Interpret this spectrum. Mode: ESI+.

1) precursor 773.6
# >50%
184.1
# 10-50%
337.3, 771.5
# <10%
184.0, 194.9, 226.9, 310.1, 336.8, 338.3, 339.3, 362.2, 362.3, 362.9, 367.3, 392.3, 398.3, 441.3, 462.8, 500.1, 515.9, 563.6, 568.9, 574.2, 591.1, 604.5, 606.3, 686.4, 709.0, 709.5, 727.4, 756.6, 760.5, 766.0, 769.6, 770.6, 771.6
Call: Likely the lipid SM 39:1;O2 (C44H89N2O6P, [M+H]+). Confidence 0.74. Elutes at 8.8 min.

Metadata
Source given for the study: Homo sapiens
MS platform: maXis
Preparation in this study: Samples extracted with ethyl acetate or methanol; analysed by LC-MS/MS on a maXis qTOF instrument.
Extract: ethyl acetate
Clinical group: cystic fibrosis
Dataset: Lung cysticFibrosis tandemMS
